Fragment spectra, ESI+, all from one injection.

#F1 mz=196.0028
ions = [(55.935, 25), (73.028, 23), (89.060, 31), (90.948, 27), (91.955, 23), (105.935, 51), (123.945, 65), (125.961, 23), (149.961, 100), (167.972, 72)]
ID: Likely inorganic or metal-containing ion. tR 6.4 min.

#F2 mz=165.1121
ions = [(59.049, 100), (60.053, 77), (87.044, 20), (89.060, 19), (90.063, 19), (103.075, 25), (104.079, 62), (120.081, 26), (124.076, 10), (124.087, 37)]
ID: By mass alone: 124.087 C6H10N3+, 120.081 C8H10N+, 103.075 C5H11O2+, 89.060 C4H9O2+, 59.049 C3H7O+. tR 6.4 min.

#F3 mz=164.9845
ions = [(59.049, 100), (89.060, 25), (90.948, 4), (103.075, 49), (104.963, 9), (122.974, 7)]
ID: Likely iron adduct ion: FeC3H9O4+. This scan alone may not settle the call. tR 6.4 min.

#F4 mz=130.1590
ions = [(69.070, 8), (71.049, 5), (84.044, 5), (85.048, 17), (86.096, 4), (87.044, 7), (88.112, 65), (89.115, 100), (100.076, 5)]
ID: Composition C8H20N+; not identified further. Some main peaks are unassigned, so the spectrum may be mixed. tR 6.4 min.

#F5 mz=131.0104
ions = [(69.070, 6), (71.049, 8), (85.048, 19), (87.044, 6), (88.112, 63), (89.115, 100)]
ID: Unknown. tR 6.4 min.

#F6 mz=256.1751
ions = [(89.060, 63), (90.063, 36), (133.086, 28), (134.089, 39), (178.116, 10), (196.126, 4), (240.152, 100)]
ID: Composition C10H26NO6+; not identified further. This ion alone may not settle the call. Some main peaks are unassigned, so the spectrum may be mixed. tR 6.4 min.

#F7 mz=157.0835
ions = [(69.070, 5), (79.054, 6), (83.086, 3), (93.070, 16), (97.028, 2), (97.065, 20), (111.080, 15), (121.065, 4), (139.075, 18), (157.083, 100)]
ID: Composition C6H14NaO3+; not identified further. This ion alone may not settle the call. tR 6.5 min.

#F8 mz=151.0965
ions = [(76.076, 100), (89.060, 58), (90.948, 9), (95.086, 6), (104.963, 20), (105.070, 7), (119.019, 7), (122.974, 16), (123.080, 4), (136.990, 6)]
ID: Composition C6H15O4+; not identified further. Some main peaks are unassigned, so the spectrum may be mixed. tR 6.5 min.

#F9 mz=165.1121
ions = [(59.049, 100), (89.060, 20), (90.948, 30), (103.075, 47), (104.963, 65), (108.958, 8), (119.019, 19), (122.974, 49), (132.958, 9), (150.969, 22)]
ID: [M+H]+ of C7H16O4; a weak lead is Triethylene glycol monomethyl ether, COCCOCCOCCO or something close to it. Some main peaks are unassigned, so the spectrum may be mixed. tR 6.5 min.

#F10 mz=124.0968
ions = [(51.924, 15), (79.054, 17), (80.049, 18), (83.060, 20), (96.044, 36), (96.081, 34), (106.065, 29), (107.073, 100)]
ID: Unknown. tR 6.5 min.

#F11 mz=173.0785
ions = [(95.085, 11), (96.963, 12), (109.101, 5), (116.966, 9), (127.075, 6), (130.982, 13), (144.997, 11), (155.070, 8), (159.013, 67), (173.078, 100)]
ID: Best ion formula, uncertain: C6H14NaO4+. Some main peaks are unassigned, so the spectrum may be mixed. tR 6.5 min.

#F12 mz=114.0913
ions = [(56.050, 20, "C3H6N+"), (60.045, 5, "C2H6NO+"), (70.065, 100, "C4H8N+"), (71.049, 15, "C4H7O+"), (71.086, 4, "C5H11+"), (74.060, 8, "C3H8NO+"), (84.044, 38, "C4H6NO+"), (88.076, 9, "C4H10NO+"), (98.060, 5, "C5H8NO+"), (99.044, 8)]
ID: C6H12NO+; most likely C6H11NO as [M+H]+. No structure assigned. tR 6.5 min.

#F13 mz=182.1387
ions = [(55.935, 22), (59.049, 85, "C3H7O+"), (89.060, 42, "C4H9O2+"), (90.948, 38), (103.075, 100, "C5H11O2+"), (105.935, 18), (108.958, 22), (159.013, 30), (165.112, 37, "C7H17O4+"), (167.972, 21)]
ID: [M+NH4]+ of C7H16O4; best candidate, uncertain: Triethylene glycol monomethyl ether, COCCOCCOCCO. Class: Organooxygen compounds. tR 6.5 min.
Possible structures for C7H16O4 [M+NH4]+ (probability): Triethylene glycol monomethyl ether, COCCOCCOCCO, p=0.56; something else, p=0.44

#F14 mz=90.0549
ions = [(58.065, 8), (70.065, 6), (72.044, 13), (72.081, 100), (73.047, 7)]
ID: Composition C3H8NO2+; not identified further. tR 6.6 min.

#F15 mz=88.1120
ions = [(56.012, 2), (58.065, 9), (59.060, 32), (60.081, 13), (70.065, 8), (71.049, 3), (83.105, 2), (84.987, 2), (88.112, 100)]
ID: C5H14N+; most likely C5H13N as [M+H]+. No structure assigned. tR 6.6 min.

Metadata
MS platform: Q Exactive HF
Run details: run type: pooled QC; method: reverse phase, positive mode, data dependent acquisition, Q Exactive HF
Dataset: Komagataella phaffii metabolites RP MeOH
Tags: yeast, RP, metabolites
